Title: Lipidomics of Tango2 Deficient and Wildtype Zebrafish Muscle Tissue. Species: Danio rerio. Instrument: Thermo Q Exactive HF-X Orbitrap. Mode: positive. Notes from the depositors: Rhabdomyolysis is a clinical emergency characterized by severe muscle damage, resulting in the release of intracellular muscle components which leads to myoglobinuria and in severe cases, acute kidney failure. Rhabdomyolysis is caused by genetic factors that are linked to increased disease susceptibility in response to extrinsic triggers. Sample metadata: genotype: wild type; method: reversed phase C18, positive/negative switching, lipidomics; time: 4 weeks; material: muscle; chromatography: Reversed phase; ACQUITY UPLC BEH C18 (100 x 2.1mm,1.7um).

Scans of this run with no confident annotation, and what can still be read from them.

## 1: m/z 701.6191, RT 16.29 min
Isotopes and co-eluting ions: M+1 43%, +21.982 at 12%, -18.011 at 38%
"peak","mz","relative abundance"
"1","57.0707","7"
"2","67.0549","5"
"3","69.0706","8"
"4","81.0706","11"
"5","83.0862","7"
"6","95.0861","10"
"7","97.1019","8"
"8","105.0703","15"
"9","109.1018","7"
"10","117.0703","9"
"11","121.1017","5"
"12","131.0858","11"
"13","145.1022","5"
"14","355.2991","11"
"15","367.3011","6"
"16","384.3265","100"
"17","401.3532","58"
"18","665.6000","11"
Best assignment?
Candidate ion formulas, none certain: C44H81N2O4+, score 0.72. If C44H81N2O4+: fragments: 665.6000 C44H77N2O2+, 401.3532 C26H45N2O+, 384.3265 C26H42NO+, 367.3011 C26H39O+, 145.1022 C11H13+, 131.0858 C10H11+, 121.1017 C9H13+, 117.0703 C9H9+, 109.1018 C8H13+, 105.0703 C8H9+, 97.1019 C7H13+, 95.0861 C7H11+, 83.0862 C6H11+, 81.0706 C6H9+, 69.0706 C5H9+, 67.0549 C5H7+, 57.0707 C4H9+. Losses from the precursor: 2 H2O to 665.6000.

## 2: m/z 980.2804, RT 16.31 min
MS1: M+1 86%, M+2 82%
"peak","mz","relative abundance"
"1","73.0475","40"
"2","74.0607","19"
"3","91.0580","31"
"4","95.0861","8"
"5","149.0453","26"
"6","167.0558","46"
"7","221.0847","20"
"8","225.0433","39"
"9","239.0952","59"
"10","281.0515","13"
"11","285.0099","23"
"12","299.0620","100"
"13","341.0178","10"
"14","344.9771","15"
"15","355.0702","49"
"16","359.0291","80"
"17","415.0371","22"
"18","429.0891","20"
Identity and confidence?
Fragments with one fitting formula: 95.0861 C7H11+, 74.0607 C3H8NO+.

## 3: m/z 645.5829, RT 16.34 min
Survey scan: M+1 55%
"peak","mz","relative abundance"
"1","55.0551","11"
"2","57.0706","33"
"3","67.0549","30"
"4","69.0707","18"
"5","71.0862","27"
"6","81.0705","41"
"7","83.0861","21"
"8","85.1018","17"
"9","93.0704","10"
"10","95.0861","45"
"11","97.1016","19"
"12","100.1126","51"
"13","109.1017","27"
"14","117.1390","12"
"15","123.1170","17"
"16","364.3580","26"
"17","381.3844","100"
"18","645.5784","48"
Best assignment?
Ion formula C42H77O4+; adduct and structure open. Likely class: Glycerolipids.
Peaks: 55.0551 = C4H7+; 57.0706 = C4H9+; 67.0549 = C5H7+; 69.0707 = C5H9+; 71.0862 = C5H11+; 81.0705 = C6H9+; 83.0861 = C6H11+; 85.1018 = C6H13+; 93.0704 = C7H9+; 95.0861 = C7H11+; 97.1016 = C7H13+; 109.1017 = C8H13+; 123.1170 = C9H15+; 645.5784 = C42H77O4+ precursor

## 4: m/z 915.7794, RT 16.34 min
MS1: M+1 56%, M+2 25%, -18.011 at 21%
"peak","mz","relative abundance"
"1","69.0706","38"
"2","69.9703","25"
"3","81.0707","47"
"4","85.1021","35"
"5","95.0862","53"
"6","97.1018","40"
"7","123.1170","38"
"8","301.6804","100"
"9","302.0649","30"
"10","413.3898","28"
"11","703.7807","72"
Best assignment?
Ion formula C56H108KO6+; adduct and structure open. Another ion of the same compound would help confirm this.

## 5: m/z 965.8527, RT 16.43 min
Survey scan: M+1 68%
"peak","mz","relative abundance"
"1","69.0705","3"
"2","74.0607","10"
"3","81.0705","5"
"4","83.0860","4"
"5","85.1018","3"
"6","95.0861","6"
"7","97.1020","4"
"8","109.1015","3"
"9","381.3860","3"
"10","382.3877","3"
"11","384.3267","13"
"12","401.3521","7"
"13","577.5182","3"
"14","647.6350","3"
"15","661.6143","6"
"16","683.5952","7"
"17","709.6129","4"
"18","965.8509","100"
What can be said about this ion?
Ion formula probably C61H114NaO6+. Likely class: Glycerolipids. A better scan would help confirm this.
Peaks: 69.0705 = C5H9+; 81.0705 = C6H9+; 83.0860 = C6H11+; 85.1018 = C6H13+; 95.0861 = C7H11+; 97.1020 = C7H13+; 109.1015 = C8H13+; 577.5182 = C35H70NaO4+; 683.5952 = C43H80NaO4+; 709.6129 = C45H82NaO4+; 965.8509 = C61H114NaO6+ precursor

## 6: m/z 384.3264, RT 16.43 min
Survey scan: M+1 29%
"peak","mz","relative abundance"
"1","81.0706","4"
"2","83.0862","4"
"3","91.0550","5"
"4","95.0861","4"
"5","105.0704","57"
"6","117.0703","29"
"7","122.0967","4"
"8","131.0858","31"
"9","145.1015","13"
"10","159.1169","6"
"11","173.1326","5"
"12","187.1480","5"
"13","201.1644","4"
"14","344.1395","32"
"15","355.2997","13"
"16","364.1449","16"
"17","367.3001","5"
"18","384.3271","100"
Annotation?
Ion formula probably C26H42NO+.
Peaks: 81.0706 = C6H9+; 83.0862 = C6H11+; 91.0550 = C7H7+; 95.0861 = C7H11+; 105.0704 = C8H9+; 117.0703 = C9H9+; 122.0967 = C8H12N+; 131.0858 = C10H11+; 145.1015 = C11H13+; 159.1169 = C12H15+; 173.1326 = C13H17+; 187.1480 = C14H19+; 201.1644 = C15H21+; 355.2997 = C25H39O+; 367.3001 = C26H39O+; 384.3271 = C26H42NO+ precursor

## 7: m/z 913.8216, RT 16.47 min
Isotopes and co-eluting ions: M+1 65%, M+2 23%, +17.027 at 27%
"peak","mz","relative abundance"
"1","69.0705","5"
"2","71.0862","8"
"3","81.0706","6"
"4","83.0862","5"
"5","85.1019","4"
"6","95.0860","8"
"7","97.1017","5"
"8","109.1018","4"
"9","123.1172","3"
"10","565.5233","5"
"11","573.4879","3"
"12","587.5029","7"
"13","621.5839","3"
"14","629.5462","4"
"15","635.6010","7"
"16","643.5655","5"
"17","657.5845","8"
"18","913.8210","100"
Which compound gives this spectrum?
Ion C57H110NaO6+, likely [M+Na]+ of C57H110O6; structure open. Likely class: Glycerolipids. A better scan would help confirm this.
Peaks: 69.0705 = C5H9+; 71.0862 = C5H11+; 81.0706 = C6H9+; 83.0862 = C6H11+; 85.1019 = C6H13+; 95.0860 = C7H11+; 97.1017 = C7H13+; 109.1018 = C8H13+; 123.1172 = C9H15+; 565.5233 = C36H69O4+; 573.4879 = C35H66NaO4+; 587.5029 = C36H68NaO4+; 635.6010 = C41H79O4+; 643.5655 = C40H76NaO4+; 657.5845 = C41H78NaO4+; 913.8210 = C57H110NaO6+ precursor

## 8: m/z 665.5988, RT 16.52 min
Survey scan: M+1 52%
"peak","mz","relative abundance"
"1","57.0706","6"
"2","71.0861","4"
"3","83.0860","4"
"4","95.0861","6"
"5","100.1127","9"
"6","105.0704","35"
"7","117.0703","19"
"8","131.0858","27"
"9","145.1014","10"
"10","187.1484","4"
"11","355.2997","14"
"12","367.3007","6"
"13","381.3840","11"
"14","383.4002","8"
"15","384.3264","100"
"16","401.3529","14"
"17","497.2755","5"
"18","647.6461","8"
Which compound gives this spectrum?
Ion formula probably C44H77N2O2+.
Peaks: 57.0706 = C4H9+; 71.0861 = C5H11+; 83.0860 = C6H11+; 95.0861 = C7H11+; 100.1127 = C6H14N+; 105.0704 = C8H9+; 117.0703 = C9H9+; 131.0858 = C10H11+; 145.1014 = C11H13+; 187.1484 = C14H19+; 355.2997 = C25H39O+; 367.3007 = C26H39O+; 381.3840 = C24H49N2O+; 383.4002 = C24H51N2O+; 384.3264 = C26H42NO+; 401.3529 = C26H45N2O+
Ranked candidates for C44H76N2O2 [M+H]+: CCCCCCCCC=CCCCCCCCC(=O)NCc1cccc(CNC(=O)CCCCCCCC=CCCCCCCCC)c1 (0.08); CCCCCCCCC=CCCCCCCCC(=O)NCc1ccc(CNC(=O)CCCCCCCC=CCCCCCCCC)cc1 (0.05); none of these (0.87)

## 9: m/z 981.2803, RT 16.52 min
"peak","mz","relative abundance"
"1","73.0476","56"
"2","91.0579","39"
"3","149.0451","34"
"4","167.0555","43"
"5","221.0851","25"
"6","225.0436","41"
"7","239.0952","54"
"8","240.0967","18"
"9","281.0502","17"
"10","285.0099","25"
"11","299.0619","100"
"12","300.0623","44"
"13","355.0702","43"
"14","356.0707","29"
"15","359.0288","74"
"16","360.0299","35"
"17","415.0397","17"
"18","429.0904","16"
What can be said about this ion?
Fragments with one fitting formula: 149.0451 C5H9O5+. The spectrum may be mixed.

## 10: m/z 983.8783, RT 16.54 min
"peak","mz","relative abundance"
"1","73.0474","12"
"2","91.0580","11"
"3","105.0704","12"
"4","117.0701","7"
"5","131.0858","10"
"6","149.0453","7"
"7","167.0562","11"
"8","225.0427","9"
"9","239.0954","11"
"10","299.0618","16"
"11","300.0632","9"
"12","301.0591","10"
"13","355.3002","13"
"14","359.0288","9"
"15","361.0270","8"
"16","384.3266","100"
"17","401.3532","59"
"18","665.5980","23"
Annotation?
Fragments with one fitting formula: 131.0858 C10H11+, 117.0701 C9H9+, 105.0704 C8H9+. The spectrum may be mixed.

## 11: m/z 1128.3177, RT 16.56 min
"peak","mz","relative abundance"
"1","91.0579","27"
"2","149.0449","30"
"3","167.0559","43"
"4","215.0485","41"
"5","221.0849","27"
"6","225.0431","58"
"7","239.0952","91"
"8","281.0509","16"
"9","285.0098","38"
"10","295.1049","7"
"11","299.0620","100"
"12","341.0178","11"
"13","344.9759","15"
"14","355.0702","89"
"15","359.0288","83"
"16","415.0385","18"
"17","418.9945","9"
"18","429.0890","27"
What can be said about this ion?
No annotation.

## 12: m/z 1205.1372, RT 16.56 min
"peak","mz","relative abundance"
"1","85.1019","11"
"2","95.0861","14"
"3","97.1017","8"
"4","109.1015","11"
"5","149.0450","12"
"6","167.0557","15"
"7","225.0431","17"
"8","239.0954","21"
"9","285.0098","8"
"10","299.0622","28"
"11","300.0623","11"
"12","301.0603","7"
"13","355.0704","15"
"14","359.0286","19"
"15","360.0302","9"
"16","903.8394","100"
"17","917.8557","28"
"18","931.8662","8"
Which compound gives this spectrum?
Fragments with one fitting formula: 109.1015 C8H13+, 97.1017 C7H13+, 95.0861 C7H11+, 85.1019 C6H13+.

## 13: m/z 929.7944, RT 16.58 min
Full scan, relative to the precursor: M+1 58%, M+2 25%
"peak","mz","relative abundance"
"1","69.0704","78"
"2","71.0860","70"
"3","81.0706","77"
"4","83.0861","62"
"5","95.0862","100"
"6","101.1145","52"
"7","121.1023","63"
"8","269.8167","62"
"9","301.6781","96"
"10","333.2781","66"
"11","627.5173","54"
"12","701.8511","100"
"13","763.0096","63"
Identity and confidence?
Ion formula C57H110KO6+; adduct and structure open. Another ion of the same compound would help confirm this.

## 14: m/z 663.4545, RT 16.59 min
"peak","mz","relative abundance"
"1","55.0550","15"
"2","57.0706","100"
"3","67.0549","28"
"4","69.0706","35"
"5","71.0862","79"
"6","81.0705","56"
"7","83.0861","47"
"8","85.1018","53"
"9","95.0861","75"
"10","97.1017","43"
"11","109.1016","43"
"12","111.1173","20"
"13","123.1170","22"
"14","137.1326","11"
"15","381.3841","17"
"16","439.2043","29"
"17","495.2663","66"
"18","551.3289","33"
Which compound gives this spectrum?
[M+H]+ of C42H63O4P; a weak lead is Tris(2,4-di-tert-butylphenyl)phosphate, CC(C)(C)c1ccc(OP(=O)(Oc2ccc(C(C)(C)C)cc2C(C)(C)C)Oc2ccc(C(C)(C)C)cc2C(C)(C)C)c(C(C)(C)C)c1 or something close to it. The spectrum may be mixed.
Peaks: 55.0550 = C4H7+; 57.0706 = C4H9+; 67.0549 = C5H7+; 69.0706 = C5H9+; 71.0862 = C5H11+; 81.0705 = C6H9+; 83.0861 = C6H11+; 85.1018 = C6H13+; 95.0861 = C7H11+; 97.1017 = C7H13+; 109.1016 = C8H13+; 111.1173 = C8H15+; 123.1170 = C9H15+; 137.1326 = C10H17+; 439.2043 = C26H32O4P+; 495.2663 = C30H40O4P+; 551.3289 = C34H48O4P+
Ranked candidates for C42H63O4P [M+H]+: Tris(2,4-di-tert-butylphenyl)phosphate, CC(C)(C)c1ccc(OP(=O)(Oc2ccc(C(C)(C)C)cc2C(C)(C)C)Oc2ccc(C(C)(C)C)cc2C(C)(C)C)c(C(C)(C)C)c1 (0.18); tris(3,5-ditert-butylphenyl) phosphate, CC(C)(C)c1cc(OP(=O)(Oc2cc(C(C)(C)C)cc(C(C)(C)C)c2)Oc2cc(C(C)(C)C)cc(C(C)(C)C)c2)cc(C(C)(C)C)c1 (0.04); none of these (0.78)

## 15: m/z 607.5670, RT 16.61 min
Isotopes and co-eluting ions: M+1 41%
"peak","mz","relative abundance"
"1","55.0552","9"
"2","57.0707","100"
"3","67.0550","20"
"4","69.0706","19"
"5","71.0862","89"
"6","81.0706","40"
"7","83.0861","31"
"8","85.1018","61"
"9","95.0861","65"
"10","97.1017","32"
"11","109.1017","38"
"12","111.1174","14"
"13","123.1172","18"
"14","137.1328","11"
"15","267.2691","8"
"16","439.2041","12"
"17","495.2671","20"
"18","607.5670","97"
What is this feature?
Ion C39H75O4+, likely [M+H-H2O]+ of C39H76O5; structure open. Likely class: Glycerolipids.
Peaks: 55.0552 = C4H7+; 57.0707 = C4H9+; 67.0550 = C5H7+; 69.0706 = C5H9+; 71.0862 = C5H11+; 81.0706 = C6H9+; 83.0861 = C6H11+; 85.1018 = C6H13+; 95.0861 = C7H11+; 97.1017 = C7H13+; 109.1017 = C8H13+; 111.1174 = C8H15+; 123.1172 = C9H15+; 137.1328 = C10H17+; 267.2691 = C18H35O+; 607.5670 = C39H75O4+ precursor

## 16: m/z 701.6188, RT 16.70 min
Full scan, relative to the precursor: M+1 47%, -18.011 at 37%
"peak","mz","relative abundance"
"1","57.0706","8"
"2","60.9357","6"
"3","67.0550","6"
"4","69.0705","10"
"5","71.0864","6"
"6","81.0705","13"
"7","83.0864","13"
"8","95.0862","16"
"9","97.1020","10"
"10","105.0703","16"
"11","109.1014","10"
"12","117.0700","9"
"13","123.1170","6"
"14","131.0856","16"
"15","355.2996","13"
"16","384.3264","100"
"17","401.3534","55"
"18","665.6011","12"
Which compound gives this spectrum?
Candidate ion formulas, none certain: C44H81N2O4+, score 0.58. If C44H81N2O4+: peaks explained: 665.6011 C44H77N2O2+, 401.3534 C26H45N2O+, 384.3264 C26H42NO+, 355.2996 C25H39O+, 131.0856 C10H11+, 123.1170 C9H15+, 117.0700 C9H9+, 109.1014 C8H13+, 105.0703 C8H9+, 97.1020 C7H13+, 95.0862 C7H11+, 83.0864 C6H11+, 81.0705 C6H9+, 71.0864 C5H11+, 69.0705 C5H9+, 67.0550 C5H7+, 57.0706 C4H9+. Losses from the precursor: 2 H2O to 665.6011.

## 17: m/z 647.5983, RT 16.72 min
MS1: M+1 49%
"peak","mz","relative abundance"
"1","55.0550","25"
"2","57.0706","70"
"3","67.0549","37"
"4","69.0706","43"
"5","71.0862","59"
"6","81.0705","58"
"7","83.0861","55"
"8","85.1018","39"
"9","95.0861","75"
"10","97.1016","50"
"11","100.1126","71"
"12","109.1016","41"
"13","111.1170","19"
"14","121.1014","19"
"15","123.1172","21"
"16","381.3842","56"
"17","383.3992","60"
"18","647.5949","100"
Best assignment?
Fragments with one fitting formula: 123.1172 C9H15+, 121.1014 C9H13+, 111.1170 C8H15+, 109.1016 C8H13+, 100.1126 C6H14N+, 97.1016 C7H13+, 95.0861 C7H11+, 85.1018 C6H13+, 83.0861 C6H11+, 81.0705 C6H9+, 71.0862 C5H11+, 69.0706 C5H9+, 67.0549 C5H7+, 57.0706 C4H9+, 55.0550 C4H7+.

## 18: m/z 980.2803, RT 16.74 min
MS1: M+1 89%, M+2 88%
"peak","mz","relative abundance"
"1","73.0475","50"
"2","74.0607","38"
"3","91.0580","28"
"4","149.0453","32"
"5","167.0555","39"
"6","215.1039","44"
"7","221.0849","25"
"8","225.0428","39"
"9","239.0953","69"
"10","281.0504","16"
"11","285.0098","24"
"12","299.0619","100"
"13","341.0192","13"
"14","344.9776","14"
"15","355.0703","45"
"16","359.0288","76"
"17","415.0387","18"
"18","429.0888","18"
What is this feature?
Fragments with one fitting formula: 74.0607 C3H8NO+.

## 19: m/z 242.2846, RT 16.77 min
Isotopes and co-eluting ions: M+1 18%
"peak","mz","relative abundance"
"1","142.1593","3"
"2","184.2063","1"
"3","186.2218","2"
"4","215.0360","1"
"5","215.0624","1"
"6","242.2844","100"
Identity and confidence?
[M]+ of C16H36N; a weak lead is Tetrabutylammonium, CCCC[N+](CCCC)(CCCC)CCCC or something close to it. Likely class: Organonitrogen compounds.
Peaks: 142.1593 = C9H20N+; 184.2063 = C12H26N+; 186.2218 = C12H28N+; 242.2844 = C16H36N+ precursor
Ranked candidates for C16H36N [M]+: Tetrabutylammonium, CCCC[N+](CCCC)(CCCC)CCCC (0.37); none of these (0.63)

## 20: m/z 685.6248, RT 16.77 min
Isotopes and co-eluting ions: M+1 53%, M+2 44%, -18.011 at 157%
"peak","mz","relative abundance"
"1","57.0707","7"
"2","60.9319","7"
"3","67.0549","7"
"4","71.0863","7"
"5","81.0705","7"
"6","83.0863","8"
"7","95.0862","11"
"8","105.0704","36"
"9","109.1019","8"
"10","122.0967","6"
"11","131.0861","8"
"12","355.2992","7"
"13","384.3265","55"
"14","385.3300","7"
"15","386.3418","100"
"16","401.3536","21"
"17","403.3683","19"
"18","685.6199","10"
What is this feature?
Ion formula probably C44H81N2O3+.
Peaks: 57.0707 = C4H9+; 67.0549 = C5H7+; 71.0863 = C5H11+; 81.0705 = C6H9+; 83.0863 = C6H11+; 95.0862 = C7H11+; 105.0704 = C8H9+; 109.1019 = C8H13+; 122.0967 = C8H12N+; 131.0861 = C10H11+; 384.3265 = C26H42NO+; 386.3418 = C26H44NO+; 401.3536 = C26H45N2O+; 403.3683 = C26H47N2O+; 685.6199 = C44H81N2O3+ precursor
Ranked candidates for C44H80N2O3 [M+H]+: CCCCCCCCCCCCCCCCCC(=O)NCc1cccc(CNC(=O)CCCCCCCCCCC(O)CCCCCC)c1 (0.15); CCCCCCCCCCCCCCCCCC(=O)NCc1ccc(CNC(=O)CCCCCCCCCCC(O)CCCCCC)cc1 (in silico) (0.04); none of these (0.81)

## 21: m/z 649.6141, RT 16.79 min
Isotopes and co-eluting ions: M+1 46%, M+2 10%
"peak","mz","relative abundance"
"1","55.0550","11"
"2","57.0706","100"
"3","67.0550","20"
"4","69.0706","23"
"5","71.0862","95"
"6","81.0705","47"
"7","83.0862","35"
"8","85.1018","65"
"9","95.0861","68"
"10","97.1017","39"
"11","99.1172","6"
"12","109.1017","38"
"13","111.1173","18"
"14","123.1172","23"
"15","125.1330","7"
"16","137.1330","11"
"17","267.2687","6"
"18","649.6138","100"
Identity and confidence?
Ion formula probably C42H81O4+.
Peaks: 55.0550 = C4H7+; 57.0706 = C4H9+; 67.0550 = C5H7+; 69.0706 = C5H9+; 71.0862 = C5H11+; 81.0705 = C6H9+; 83.0862 = C6H11+; 85.1018 = C6H13+; 95.0861 = C7H11+; 97.1017 = C7H13+; 99.1172 = C7H15+; 109.1017 = C8H13+; 111.1173 = C8H15+; 123.1172 = C9H15+; 125.1330 = C9H17+; 137.1330 = C10H17+; 267.2687 = C18H35O+; 649.6138 = C42H81O4+ precursor

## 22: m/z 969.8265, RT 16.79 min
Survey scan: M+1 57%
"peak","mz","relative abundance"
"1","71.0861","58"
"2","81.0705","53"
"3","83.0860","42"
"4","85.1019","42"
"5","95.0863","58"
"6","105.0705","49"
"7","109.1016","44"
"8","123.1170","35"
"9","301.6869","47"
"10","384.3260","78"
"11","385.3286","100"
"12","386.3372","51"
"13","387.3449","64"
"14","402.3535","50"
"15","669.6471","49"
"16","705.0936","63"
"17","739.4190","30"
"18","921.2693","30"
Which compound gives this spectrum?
Ion formula C60H114KO6+; adduct and structure open. Another ion of the same compound would help confirm this.

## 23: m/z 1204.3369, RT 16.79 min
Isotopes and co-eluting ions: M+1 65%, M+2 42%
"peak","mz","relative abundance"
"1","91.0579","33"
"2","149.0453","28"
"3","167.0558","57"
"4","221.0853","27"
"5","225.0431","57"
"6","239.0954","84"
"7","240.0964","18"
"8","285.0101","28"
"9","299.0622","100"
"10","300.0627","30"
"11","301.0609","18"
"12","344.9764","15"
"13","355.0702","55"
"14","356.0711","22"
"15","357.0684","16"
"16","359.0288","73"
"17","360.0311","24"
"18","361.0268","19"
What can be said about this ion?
No annotation.

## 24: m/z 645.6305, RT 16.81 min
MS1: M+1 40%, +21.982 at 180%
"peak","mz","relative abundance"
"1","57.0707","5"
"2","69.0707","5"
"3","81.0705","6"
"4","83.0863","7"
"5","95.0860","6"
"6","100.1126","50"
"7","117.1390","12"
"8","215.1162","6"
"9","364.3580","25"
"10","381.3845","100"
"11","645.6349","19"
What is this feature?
[M+H]+ of C42H80N2O2; a weak lead is N-[6-[[(Z)-octadec-9-enoyl]amino]hexyl]octadec-9-enamide, CCCCCCCCC=CCCCCCCCC(=O)NCCCCCCNC(=O)CCCCCCCC=CCCCCCCCC or something close to it.
Peaks: 57.0707 = C4H9+; 69.0707 = C5H9+; 81.0705 = C6H9+; 83.0863 = C6H11+; 95.0860 = C7H11+; 100.1126 = C6H14N+; 117.1390 = C6H17N2+; 364.3580 = C24H46NO+; 381.3845 = C24H49N2O+; 645.6349 = C42H81N2O2+ precursor
Ranked candidates for C42H80N2O2 [M+H]+: N-[6-[[(Z)-octadec-9-enoyl]amino]hexyl]octadec-9-enamide, CCCCCCCCC=CCCCCCCCC(=O)NCCCCCCNC(=O)CCCCCCCC=CCCCCCCCC (0.43); none of these (0.57)

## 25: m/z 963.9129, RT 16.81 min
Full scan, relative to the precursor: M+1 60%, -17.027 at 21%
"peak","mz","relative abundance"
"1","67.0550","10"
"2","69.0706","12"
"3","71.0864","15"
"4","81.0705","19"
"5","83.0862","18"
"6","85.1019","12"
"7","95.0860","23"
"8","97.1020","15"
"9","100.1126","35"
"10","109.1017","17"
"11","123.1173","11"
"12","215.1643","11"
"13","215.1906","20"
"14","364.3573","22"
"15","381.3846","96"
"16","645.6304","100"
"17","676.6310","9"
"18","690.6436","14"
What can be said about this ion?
Ion formula C61H120NO6+; adduct and structure open. Likely class: Glycerolipids. The selected precursor is its M+1 isotope peak.
